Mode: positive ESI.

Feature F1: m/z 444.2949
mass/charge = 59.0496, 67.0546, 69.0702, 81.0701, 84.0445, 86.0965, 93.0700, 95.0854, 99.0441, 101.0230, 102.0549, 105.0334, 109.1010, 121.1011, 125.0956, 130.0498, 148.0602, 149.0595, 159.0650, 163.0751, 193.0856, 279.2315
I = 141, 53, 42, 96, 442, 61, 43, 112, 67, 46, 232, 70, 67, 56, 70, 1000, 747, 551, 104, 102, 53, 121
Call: Tentatively 2-(17-carboxyheptadecanoylamino)pentanedioic acid, O=C(O)CCCCCCCCCCCCCCCCC(=O)NC(CCC(=O)O)C(=O)O or a related isomer (C23H41NO7, [M+H]+). Class: Carboxylic acids and derivatives. (p = 0.52). It comes off at 286 s.
Ranked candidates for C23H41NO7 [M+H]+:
- 2-(17-carboxyheptadecanoylamino)pentanedioic acid, O=C(O)CCCCCCCCCCCCCCCCC(=O)NC(CCC(=O)O)C(=O)O 0.17
- O=C(O)CCC(NC(=O)CCCCCCCC1OC1CCCCCCCCO)C(=O)O (in silico) 0.05
- CCCCCCC(O)CC1OC1CCCCCCCC(=O)NC(CCC(=O)O)C(=O)O (in silico) 0.04
- something else 0.74
Peak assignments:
- m/z 59.0496 C3H7O+
- m/z 67.0546 C5H7+
- m/z 69.0702 C5H9+
- m/z 81.0701 C6H9+
- m/z 84.0445 C4H6NO+
- m/z 86.0965 C5H12N+
- m/z 93.0700 C7H9+
- m/z 95.0854 C7H11+
- m/z 99.0441 C5H7O2+
- m/z 101.0230 C4H5O3+
- m/z 102.0549 C4H8NO2+
- m/z 105.0334 C7H5O+
- m/z 109.1010 C8H13+
- m/z 121.1011 C9H13+
- m/z 125.0956 C8H13O+
- m/z 130.0498 C5H8NO3+
- m/z 148.0602 C5H10NO4+
- m/z 149.0595 C9H9O2+
- m/z 159.0650 C7H11O4+
- m/z 163.0751 C10H11O2+
- m/z 193.0856 C11H13O3+
- m/z 279.2315 C18H31O2+

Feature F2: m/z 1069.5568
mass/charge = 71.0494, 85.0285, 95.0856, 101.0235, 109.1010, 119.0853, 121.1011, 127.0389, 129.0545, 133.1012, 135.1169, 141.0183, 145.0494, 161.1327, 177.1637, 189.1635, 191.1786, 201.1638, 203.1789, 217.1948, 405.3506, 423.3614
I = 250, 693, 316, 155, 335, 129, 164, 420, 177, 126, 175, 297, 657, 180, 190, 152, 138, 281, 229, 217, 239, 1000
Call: [M+H]+ of C54H84O21; probably Soyasaponin bg, CC1=C(O)C(=O)CC(OC2CC(C)(C)CC3C4=CCC5C6(C)CCC(OC7OC(C(=O)O)C(O)C(O)C7OC7OC(CO)C(O)C(O)C7OC7OC(C)C(O)C(O)C7O)C(C)(CO)C6CCC5(C)C4(C)CCC23C)O1 or a near isomer. (p = 0.90). It comes off at 321 s.
Ranked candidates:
- Soyasaponin bg, CC1=C(O)C(=O)CC(OC2CC(C)(C)CC3C4=CCC5C6(C)CCC(OC7OC(C(=O)O)C(O)C(O)C7OC7OC(CO)C(O)C(O)C7OC7OC(C)C(O)C(O)C7O)C(C)(CO)C6CCC5(C)C4(C)CCC23C)O1 as [M+H]+ 0.21
- Primulic acid, CC1OC(OC2C(OC3CCC4(C)C(CCC5(C)C4CC=C4C6CC(C)(C)CCC6(CO)C(O)CC45C)C3(C)C)OC(C(=O)O)C(OC3OC(COC4OC(CO)C(O)C(O)C4O)C(O)C(O)C3O)C2O)C(O)C(O)C1O as [M+H-2H2O]+ 0.03
- something else 0.76
Peak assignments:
- m/z 71.0494 C4H7O+
- m/z 85.0285 C4H5O2+
- m/z 95.0856 C7H11+
- m/z 101.0235 C4H5O3+
- m/z 109.1010 C8H13+
- m/z 119.0853 C9H11+
- m/z 121.1011 C9H13+
- m/z 127.0389 C6H7O3+
- m/z 129.0545 C6H9O3+
- m/z 133.1012 C10H13+
- m/z 135.1169 C10H15+
- m/z 141.0183 C6H5O4+
- m/z 145.0494 C6H9O4+
- m/z 161.1327 C12H17+
- m/z 177.1637 C13H21+
- m/z 189.1635 C14H21+
- m/z 191.1786 C14H23+
- m/z 201.1638 C15H21+
- m/z 203.1789 C15H23+
- m/z 217.1948 C16H25+
- m/z 405.3506 C30H45+
- m/z 423.3614 C30H47O+

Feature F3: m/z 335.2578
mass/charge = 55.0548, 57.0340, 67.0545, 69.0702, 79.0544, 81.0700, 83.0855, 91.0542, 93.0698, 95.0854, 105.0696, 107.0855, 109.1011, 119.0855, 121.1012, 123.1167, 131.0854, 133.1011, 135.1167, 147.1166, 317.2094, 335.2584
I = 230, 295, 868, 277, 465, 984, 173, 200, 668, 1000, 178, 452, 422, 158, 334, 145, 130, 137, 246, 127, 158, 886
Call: Tentatively the lipid MG 18:3 (C21H36O4, [M+H-H2O]+). (p = 0.68). It comes off at 324 s.
Peak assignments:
- m/z 55.0548 C4H7+
- m/z 57.0340 C3H5O+
- m/z 67.0545 C5H7+
- m/z 69.0702 C5H9+
- m/z 79.0544 C6H7+
- m/z 81.0700 C6H9+
- m/z 83.0855 C6H11+
- m/z 91.0542 C7H7+
- m/z 93.0698 C7H9+
- m/z 95.0854 C7H11+
- m/z 105.0696 C8H9+
- m/z 107.0855 C8H11+
- m/z 109.1011 C8H13+
- m/z 119.0855 C9H11+
- m/z 121.1012 C9H13+
- m/z 123.1167 C9H15+
- m/z 131.0854 C10H11+
- m/z 133.1011 C10H13+
- m/z 135.1167 C10H15+
- m/z 147.1166 C11H15+
- m/z 335.2584 C21H35O3+ (precursor)

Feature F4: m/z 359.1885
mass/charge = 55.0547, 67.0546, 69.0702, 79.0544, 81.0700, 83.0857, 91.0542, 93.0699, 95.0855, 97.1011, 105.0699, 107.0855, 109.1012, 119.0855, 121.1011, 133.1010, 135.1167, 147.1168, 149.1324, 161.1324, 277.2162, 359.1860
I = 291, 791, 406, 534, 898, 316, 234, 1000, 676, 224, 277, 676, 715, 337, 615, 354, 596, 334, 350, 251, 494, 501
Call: Fragments with one fitting formula: 161.1324 C12H17+, 149.1324 C11H17+, 147.1168 C11H15+, 135.1167 C10H15+, 133.1010 C10H13+, 121.1011 C9H13+, 119.0855 C9H11+, 109.1012 C8H13+, 107.0855 C8H11+, 105.0699 C8H9+, 97.1011 C7H13+, 95.0855 C7H11+, 93.0699 C7H9+, 91.0542 C7H7+, 83.0857 C6H11+, 81.0700 C6H9+, 79.0544 C6H7+, 69.0702 C5H9+, 67.0546 C5H7+, 55.0547 C4H7+. Formula candidates: C18H31O5S+ (100% of fragment height); C21H28ClN2O+ (95% of fragment height). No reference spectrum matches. It comes off at 266 s.

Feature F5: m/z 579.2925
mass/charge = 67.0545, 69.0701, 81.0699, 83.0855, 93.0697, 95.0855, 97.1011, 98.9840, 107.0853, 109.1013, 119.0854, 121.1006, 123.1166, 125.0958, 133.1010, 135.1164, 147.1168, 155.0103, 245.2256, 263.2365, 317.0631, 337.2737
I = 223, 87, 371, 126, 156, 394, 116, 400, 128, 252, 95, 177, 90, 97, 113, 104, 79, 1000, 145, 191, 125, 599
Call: Best ion formula, uncertain: C27H48O11P+. Class: Glycerophospholipids. (p = 0.81). It comes off at 341 s.
Peak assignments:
- m/z 67.0545 C5H7+
- m/z 69.0701 C5H9+
- m/z 81.0699 C6H9+
- m/z 83.0855 C6H11+
- m/z 93.0697 C7H9+
- m/z 95.0855 C7H11+
- m/z 97.1011 C7H13+
- m/z 98.9840 H4O4P+
- m/z 107.0853 C8H11+
- m/z 109.1013 C8H13+
- m/z 119.0854 C9H11+
- m/z 121.1006 C9H13+
- m/z 123.1166 C9H15+
- m/z 125.0958 C8H13O+
- m/z 133.1010 C10H13+
- m/z 135.1164 C10H15+
- m/z 147.1168 C11H15+
- m/z 155.0103 C3H8O5P+
- m/z 245.2256 C18H29+
- m/z 263.2365 C18H31O+
- m/z 317.0631 C9H18O10P+
- m/z 337.2737 C21H37O3+

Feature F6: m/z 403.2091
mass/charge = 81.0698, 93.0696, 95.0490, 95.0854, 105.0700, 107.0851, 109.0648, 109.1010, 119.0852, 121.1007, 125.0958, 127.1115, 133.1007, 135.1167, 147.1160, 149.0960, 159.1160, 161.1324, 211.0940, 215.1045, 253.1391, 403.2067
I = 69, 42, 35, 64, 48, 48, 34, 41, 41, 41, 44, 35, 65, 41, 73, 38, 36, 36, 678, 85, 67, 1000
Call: Likely formula C21H32O6 ([M+Na]+, ion C21H32NaO6+). (p = 0.87). It comes off at 335 s.
Peak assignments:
- m/z 81.0698 C6H9+
- m/z 93.0696 C7H9+
- m/z 95.0490 C6H7O+
- m/z 95.0854 C7H11+
- m/z 105.0700 C8H9+
- m/z 107.0851 C8H11+
- m/z 109.0648 C7H9O+
- m/z 109.1010 C8H13+
- m/z 119.0852 C9H11+
- m/z 121.1007 C9H13+
- m/z 125.0958 C8H13O+
- m/z 127.1115 C8H15O+
- m/z 133.1007 C10H13+
- m/z 135.1167 C10H15+
- m/z 147.1160 C11H15+
- m/z 149.0960 C10H13O+
- m/z 159.1160 C12H15+
- m/z 161.1324 C12H17+
- m/z 211.0940 C9H16NaO4+
- m/z 215.1045 C12H16NaO2+
- m/z 403.2067 C21H32NaO6+ (precursor)

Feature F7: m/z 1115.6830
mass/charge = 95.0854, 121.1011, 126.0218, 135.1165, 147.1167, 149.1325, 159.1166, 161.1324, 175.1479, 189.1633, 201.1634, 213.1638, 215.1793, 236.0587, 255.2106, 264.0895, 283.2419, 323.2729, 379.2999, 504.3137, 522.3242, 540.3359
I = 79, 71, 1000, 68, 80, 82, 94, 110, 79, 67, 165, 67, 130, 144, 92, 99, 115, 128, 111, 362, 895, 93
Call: Likely formula C29H51NO7S ([2M+H]+, ion C58H103N2O14S2+). Class: Steroids and steroid derivatives. Another ion of the same compound would help confirm this. (p = 0.83). It comes off at 284 s.
Peak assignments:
- m/z 95.0854 C7H11+
- m/z 121.1011 C9H13+
- m/z 126.0218 C2H8NO3S+
- m/z 135.1165 C10H15+
- m/z 147.1167 C11H15+
- m/z 149.1325 C11H17+
- m/z 159.1166 C12H15+
- m/z 161.1324 C12H17+
- m/z 175.1479 C13H19+
- m/z 189.1633 C14H21+
- m/z 201.1634 C15H21+
- m/z 213.1638 C16H21+
- m/z 215.1793 C16H23+
- m/z 236.0587 C8H14NO5S+
- m/z 255.2106 C19H27+
- m/z 264.0895 C10H18NO5S+
- m/z 283.2419 C21H31+
- m/z 323.2729 C24H35+
- m/z 504.3137 C29H46NO4S+

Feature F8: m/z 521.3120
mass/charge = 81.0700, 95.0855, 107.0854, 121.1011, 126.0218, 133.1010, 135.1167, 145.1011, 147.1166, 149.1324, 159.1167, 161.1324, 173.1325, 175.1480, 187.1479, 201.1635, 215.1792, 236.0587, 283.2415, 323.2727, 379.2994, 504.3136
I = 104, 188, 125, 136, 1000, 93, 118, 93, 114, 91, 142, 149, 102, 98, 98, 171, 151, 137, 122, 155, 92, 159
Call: Fragments with one fitting formula: 173.1325 C13H17+, 161.1324 C12H17+, 159.1167 C12H15+, 149.1324 C11H17+, 147.1166 C11H15+, 145.1011 C11H13+, 135.1167 C10H15+, 133.1010 C10H13+, 121.1011 C9H13+, 107.0854 C8H11+, 95.0855 C7H11+, 81.0700 C6H9+. Formula candidates: C30H41N4O4+ (95% of fragment height). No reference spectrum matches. It comes off at 285 s.

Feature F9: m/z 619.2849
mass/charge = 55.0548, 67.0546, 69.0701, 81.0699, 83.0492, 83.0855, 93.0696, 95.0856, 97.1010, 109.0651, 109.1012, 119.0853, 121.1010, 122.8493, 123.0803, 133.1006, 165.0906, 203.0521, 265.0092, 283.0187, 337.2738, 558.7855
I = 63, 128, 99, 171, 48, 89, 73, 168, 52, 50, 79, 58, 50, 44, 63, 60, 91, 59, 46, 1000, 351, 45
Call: Probably LPI 18:2, C27H49O12P, as [M+Na]+. (p = 0.88). It comes off at 342 s.
Peak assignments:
- m/z 55.0548 C4H7+
- m/z 67.0546 C5H7+
- m/z 69.0701 C5H9+
- m/z 81.0699 C6H9+
- m/z 83.0492 C5H7O+
- m/z 83.0855 C6H11+
- m/z 93.0696 C7H9+
- m/z 95.0856 C7H11+
- m/z 97.1010 C7H13+
- m/z 109.0651 C7H9O+
- m/z 109.1012 C8H13+
- m/z 119.0853 C9H11+
- m/z 121.1010 C9H13+
- m/z 123.0803 C8H11O+
- m/z 133.1006 C10H13+
- m/z 165.0906 C10H13O2+
- m/z 203.0521 C6H12NaO6+
- m/z 265.0092 C6H11NaO8P+
- m/z 283.0187 C6H13NaO9P+
- m/z 337.2738 C21H37O3+

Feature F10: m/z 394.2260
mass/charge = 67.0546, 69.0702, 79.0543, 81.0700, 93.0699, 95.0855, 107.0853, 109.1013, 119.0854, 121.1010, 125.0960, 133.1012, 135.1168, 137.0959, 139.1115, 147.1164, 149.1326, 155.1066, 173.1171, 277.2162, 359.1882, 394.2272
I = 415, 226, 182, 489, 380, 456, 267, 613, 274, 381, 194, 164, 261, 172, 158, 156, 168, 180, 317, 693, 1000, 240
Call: Likely formula C18H32O6S ([M+NH4]+, ion C18H36NO6S+). (p = 0.89). It comes off at 267 s.
Peak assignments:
- m/z 67.0546 C5H7+
- m/z 69.0702 C5H9+
- m/z 79.0543 C6H7+
- m/z 81.0700 C6H9+
- m/z 93.0699 C7H9+
- m/z 95.0855 C7H11+
- m/z 107.0853 C8H11+
- m/z 109.1013 C8H13+
- m/z 119.0854 C9H11+
- m/z 121.1010 C9H13+
- m/z 125.0960 C8H13O+
- m/z 133.1012 C10H13+
- m/z 135.1168 C10H15+
- m/z 137.0959 C9H13O+
- m/z 139.1115 C9H15O+
- m/z 147.1164 C11H15+
- m/z 149.1326 C11H17+
- m/z 155.1066 C9H15O2+
- m/z 173.1171 C9H17O3+
- m/z 359.1882 C18H31O5S+
- m/z 394.2272 C18H36NO6S+ (precursor)

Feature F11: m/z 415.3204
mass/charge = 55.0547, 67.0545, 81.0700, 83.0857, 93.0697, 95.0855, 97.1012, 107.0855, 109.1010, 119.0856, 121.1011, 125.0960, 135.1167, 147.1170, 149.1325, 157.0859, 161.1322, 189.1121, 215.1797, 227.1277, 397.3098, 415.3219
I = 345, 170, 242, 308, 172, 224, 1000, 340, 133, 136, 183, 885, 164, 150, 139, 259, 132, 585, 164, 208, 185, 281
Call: Likely formula C27H46O5 ([M+H-2H2O]+, ion C27H43O3+). (p = 0.73). It comes off at 308 s.
Ranked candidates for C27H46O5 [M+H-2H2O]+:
- CC(CCCC(C)C1C(O)CC2C3C(O)CC4CC(O)CCC4(C)C3CCC21C)C(=O)O 0.11
- trihydroxycholestanoic acid, CC(CCCC(C)C1CCC2C3C(O)CC4CC(O)CCC4(C)C3CC(O)C12C)C(=O)O 0.03
- something else 0.86
Peak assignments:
- m/z 55.0547 C4H7+
- m/z 67.0545 C5H7+
- m/z 81.0700 C6H9+
- m/z 83.0857 C6H11+
- m/z 93.0697 C7H9+
- m/z 95.0855 C7H11+
- m/z 97.1012 C7H13+
- m/z 107.0855 C8H11+
- m/z 109.1010 C8H13+
- m/z 119.0856 C9H11+
- m/z 121.1011 C9H13+
- m/z 125.0960 C8H13O+
- m/z 135.1167 C10H15+
- m/z 147.1170 C11H15+
- m/z 149.1325 C11H17+
- m/z 157.0859 C8H13O3+
- m/z 161.1322 C12H17+
- m/z 215.1797 C16H23+
- m/z 397.3098 C27H41O2+
- m/z 415.3219 C27H43O3+ (precursor)

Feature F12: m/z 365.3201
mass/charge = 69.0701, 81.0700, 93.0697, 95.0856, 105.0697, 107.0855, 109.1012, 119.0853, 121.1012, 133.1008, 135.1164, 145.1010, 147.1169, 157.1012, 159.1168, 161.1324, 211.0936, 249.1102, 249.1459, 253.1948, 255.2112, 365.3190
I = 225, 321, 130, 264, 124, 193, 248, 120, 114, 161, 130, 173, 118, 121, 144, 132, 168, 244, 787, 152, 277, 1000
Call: Composition C27H41+; not identified further. Class: Steroids and steroid derivatives. (p = 0.99). It comes off at 338 s.
Peak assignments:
- m/z 69.0701 C5H9+
- m/z 81.0700 C6H9+
- m/z 93.0697 C7H9+
- m/z 95.0856 C7H11+
- m/z 105.0697 C8H9+
- m/z 107.0855 C8H11+
- m/z 109.1012 C8H13+
- m/z 119.0853 C9H11+
- m/z 121.1012 C9H13+
- m/z 133.1008 C10H13+
- m/z 135.1164 C10H15+
- m/z 145.1010 C11H13+
- m/z 147.1169 C11H15+
- m/z 157.1012 C12H13+
- m/z 159.1168 C12H15+
- m/z 161.1324 C12H17+
- m/z 253.1948 C19H25+
- m/z 255.2112 C19H27+
- m/z 365.3190 C27H41+ (precursor)

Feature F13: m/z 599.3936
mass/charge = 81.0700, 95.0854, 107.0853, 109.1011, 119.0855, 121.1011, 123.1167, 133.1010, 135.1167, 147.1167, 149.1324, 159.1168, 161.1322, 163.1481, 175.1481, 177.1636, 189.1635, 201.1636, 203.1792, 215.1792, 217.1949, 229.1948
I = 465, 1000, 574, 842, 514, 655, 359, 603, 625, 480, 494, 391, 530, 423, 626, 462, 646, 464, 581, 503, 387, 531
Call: Tentatively soyasapogenol B 3-O-beta-glucuronide, CC1(C)CC(O)C2(C)CCC3(C)C(=CCC4C5(C)CCC(OC6OC(C(=O)O)C(O)C(O)C6O)C(C)(CO)C5CCC43C)C2C1 or a related isomer (C36H58O9, [M+H-2H2O]+). (p = 0.50). It comes off at 300 s.
Ranked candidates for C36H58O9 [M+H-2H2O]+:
- soyasapogenol B 3-O-beta-glucuronide, CC1(C)CC(O)C2(C)CCC3(C)C(=CCC4C5(C)CCC(OC6OC(C(=O)O)C(O)C(O)C6O)C(C)(CO)C5CCC43C)C2C1 0.24
- something else 0.76
Peak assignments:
- m/z 81.0700 C6H9+
- m/z 95.0854 C7H11+
- m/z 107.0853 C8H11+
- m/z 109.1011 C8H13+
- m/z 119.0855 C9H11+
- m/z 121.1011 C9H13+
- m/z 123.1167 C9H15+
- m/z 133.1010 C10H13+
- m/z 135.1167 C10H15+
- m/z 147.1167 C11H15+
- m/z 149.1324 C11H17+
- m/z 159.1168 C12H15+
- m/z 161.1322 C12H17+
- m/z 163.1481 C12H19+
- m/z 175.1481 C13H19+
- m/z 177.1636 C13H21+
- m/z 189.1635 C14H21+
- m/z 201.1636 C15H21+
- m/z 203.1792 C15H23+
- m/z 215.1792 C16H23+
- m/z 217.1949 C16H25+
- m/z 229.1948 C17H25+

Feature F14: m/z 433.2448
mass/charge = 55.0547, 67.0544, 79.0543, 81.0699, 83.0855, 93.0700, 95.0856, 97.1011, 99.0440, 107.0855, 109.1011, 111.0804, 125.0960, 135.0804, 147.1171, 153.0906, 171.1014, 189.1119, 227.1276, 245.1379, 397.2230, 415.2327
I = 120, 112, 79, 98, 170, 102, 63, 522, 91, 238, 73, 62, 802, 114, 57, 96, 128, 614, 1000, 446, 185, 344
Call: Reads as magnesium adduct ion (MgC18H39N3O5S+). (p = 0.54). It comes off at 280 s.

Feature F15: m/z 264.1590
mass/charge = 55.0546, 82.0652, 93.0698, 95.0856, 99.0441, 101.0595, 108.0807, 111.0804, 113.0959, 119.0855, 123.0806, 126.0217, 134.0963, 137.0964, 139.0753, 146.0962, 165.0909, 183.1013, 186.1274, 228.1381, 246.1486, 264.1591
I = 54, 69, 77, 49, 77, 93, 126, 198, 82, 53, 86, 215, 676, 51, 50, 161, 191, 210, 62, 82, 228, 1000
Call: Likely formula C15H21NO3 ([M+H]+, ion C15H22NO3+). (p = 0.86). It comes off at 281 s.
Peak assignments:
- m/z 55.0546 C4H7+
- m/z 82.0652 C5H8N+
- m/z 93.0698 C7H9+
- m/z 95.0856 C7H11+
- m/z 99.0441 C5H7O2+
- m/z 101.0595 C5H9O2+
- m/z 108.0807 C7H10N+
- m/z 111.0804 C7H11O+
- m/z 113.0959 C7H13O+
- m/z 119.0855 C9H11+
- m/z 123.0806 C8H11O+
- m/z 134.0963 C9H12N+
- m/z 137.0964 C9H13O+
- m/z 139.0753 C8H11O2+
- m/z 146.0962 C10H12N+
- m/z 165.0909 C10H13O2+
- m/z 183.1013 C10H15O3+
- m/z 186.1274 C13H16N+
- m/z 228.1381 C15H18NO+
- m/z 246.1486 C15H20NO2+
- m/z 264.1591 C15H22NO3+ (precursor)

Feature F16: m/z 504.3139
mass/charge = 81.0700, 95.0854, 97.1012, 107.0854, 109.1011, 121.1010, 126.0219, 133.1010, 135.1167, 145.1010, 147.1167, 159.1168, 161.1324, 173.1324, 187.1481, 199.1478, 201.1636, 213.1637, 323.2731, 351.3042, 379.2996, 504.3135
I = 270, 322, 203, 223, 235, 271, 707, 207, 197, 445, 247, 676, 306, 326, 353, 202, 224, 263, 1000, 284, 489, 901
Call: Formula candidates: C29H46NO4S+ (100% of fragment height). Under C29H46NO4S+: fragment formulas: 379.2996 C27H39O+, 351.3042 C26H39+, 323.2731 C24H35+, 213.1637 C16H21+, 201.1636 C15H21+, 199.1478 C15H19+, 187.1481 C14H19+, 173.1324 C13H17+, 161.1324 C12H17+, 159.1168 C12H15+, 147.1167 C11H15+, 145.1010 C11H13+, 135.1167 C10H15+, 133.1010 C10H13+, 126.0219 C2H8NO3S+, 121.1010 C9H13+, 109.1011 C8H13+, 107.0854 C8H11+, 97.1012 C7H13+, 95.0854 C7H11+, 81.0700 C6H9+. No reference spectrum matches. It comes off at 280 s.

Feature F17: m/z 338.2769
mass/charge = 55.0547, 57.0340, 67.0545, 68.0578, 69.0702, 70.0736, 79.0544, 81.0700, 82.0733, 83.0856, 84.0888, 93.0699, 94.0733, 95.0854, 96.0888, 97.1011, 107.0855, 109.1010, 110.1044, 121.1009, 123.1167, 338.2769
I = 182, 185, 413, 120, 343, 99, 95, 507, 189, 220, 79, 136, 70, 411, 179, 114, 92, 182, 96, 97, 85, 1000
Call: Tentatively the lipid MG 18:2 (C21H38O4, [M+H-H2O]+). The selected precursor is its M+1 isotope peak. (p = 0.65). It comes off at 340 s.

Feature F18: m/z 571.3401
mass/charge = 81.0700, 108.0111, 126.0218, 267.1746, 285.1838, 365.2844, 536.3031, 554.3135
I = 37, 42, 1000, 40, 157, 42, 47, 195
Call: Best ion formula, uncertain: C29H51N2O7S+. (p = 0.55). It comes off at 272 s.
Peak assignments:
- m/z 108.0111 C2H6NO2S+
- m/z 126.0218 C2H8NO3S+
- m/z 285.1838 C19H25O2+
- m/z 536.3031 C29H46NO6S+
- m/z 554.3135 C29H48NO7S+

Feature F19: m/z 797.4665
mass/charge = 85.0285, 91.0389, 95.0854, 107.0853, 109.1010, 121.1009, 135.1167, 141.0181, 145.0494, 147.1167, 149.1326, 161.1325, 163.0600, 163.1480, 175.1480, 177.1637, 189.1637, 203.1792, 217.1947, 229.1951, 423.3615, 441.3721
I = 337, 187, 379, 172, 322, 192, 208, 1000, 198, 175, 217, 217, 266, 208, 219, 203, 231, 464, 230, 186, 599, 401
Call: Tentatively Soyasaponin III, CC1(C)CC(O)C2(C)CCC3(C)C(=CCC4C5(C)CCC(OC6OC(C(=O)O)C(O)C(O)C6OC6OC(CO)C(O)C(O)C6O)C(C)(CO)C5CCC43C)C2C1 or a related isomer (C42H68O14, [M+H]+). (p = 0.52). It comes off at 301 s.
Ranked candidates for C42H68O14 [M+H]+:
- Soyasaponin III, CC1(C)CC(O)C2(C)CCC3(C)C(=CCC4C5(C)CCC(OC6OC(C(=O)O)C(O)C(O)C6OC6OC(CO)C(O)C(O)C6O)C(C)(CO)C5CCC43C)C2C1 0.29
- something else 0.71
Peak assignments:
- m/z 85.0285 C4H5O2+
- m/z 91.0389 C3H7O3+
- m/z 95.0854 C7H11+
- m/z 107.0853 C8H11+
- m/z 109.1010 C8H13+
- m/z 121.1009 C9H13+
- m/z 135.1167 C10H15+
- m/z 141.0181 C6H5O4+
- m/z 145.0494 C6H9O4+
- m/z 147.1167 C11H15+
- m/z 149.1326 C11H17+
- m/z 161.1325 C12H17+
- m/z 163.0600 C6H11O5+
- m/z 163.1480 C12H19+
- m/z 175.1480 C13H19+
- m/z 177.1637 C13H21+
- m/z 189.1637 C14H21+
- m/z 203.1792 C15H23+
- m/z 217.1947 C16H25+
- m/z 229.1951 C17H25+
- m/z 423.3615 C30H47O+
- m/z 441.3721 C30H49O2+

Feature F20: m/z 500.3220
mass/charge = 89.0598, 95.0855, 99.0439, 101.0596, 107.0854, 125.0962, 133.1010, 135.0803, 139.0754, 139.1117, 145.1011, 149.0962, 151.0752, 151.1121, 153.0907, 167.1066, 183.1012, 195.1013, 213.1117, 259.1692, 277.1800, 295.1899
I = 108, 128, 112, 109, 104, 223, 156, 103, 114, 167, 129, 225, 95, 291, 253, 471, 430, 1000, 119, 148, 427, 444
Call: Likely formula C26H42O8 ([M+NH4]+, ion C26H46NO8+). A better scan would help confirm this. (p = 0.88). It comes off at 332 s.
Peak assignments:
- m/z 89.0598 C4H9O2+
- m/z 95.0855 C7H11+
- m/z 99.0439 C5H7O2+
- m/z 101.0596 C5H9O2+
- m/z 107.0854 C8H11+
- m/z 125.0962 C8H13O+
- m/z 133.1010 C10H13+
- m/z 135.0803 C9H11O+
- m/z 139.0754 C8H11O2+
- m/z 139.1117 C9H15O+
- m/z 145.1011 C11H13+
- m/z 149.0962 C10H13O+
- m/z 151.0752 C9H11O2+
- m/z 151.1121 C10H15O+
- m/z 153.0907 C9H13O2+
- m/z 167.1066 C10H15O2+
- m/z 183.1012 C10H15O3+
- m/z 195.1013 C11H15O3+
- m/z 213.1117 C11H17O4+
- m/z 259.1692 C17H23O2+
- m/z 277.1800 C17H25O3+
- m/z 295.1899 C17H27O4+

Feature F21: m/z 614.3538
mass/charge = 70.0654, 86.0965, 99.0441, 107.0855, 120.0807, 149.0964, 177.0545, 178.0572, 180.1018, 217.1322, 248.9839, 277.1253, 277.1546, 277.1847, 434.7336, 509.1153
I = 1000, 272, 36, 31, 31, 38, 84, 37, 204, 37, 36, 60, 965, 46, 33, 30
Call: Fragments with one fitting formula: 86.0965 C5H12N+, 70.0654 C4H8N+. Formula: undetermined. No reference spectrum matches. It comes off at 283 s.

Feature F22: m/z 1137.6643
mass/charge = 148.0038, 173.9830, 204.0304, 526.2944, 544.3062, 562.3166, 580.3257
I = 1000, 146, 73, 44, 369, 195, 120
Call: Likely formula C29H51NO7S ([2M+Na]+, ion C58H102N2NaO14S2+). Another ion of the same compound would help confirm this. (p = 0.78). It comes off at 285 s.
Peak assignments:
- m/z 173.9830 C3H5NNaO4S+
- m/z 204.0304 C5H11NNaO4S+

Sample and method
Source given for the study: environmental samples
Mass spectrometer: Q Exactive
Method: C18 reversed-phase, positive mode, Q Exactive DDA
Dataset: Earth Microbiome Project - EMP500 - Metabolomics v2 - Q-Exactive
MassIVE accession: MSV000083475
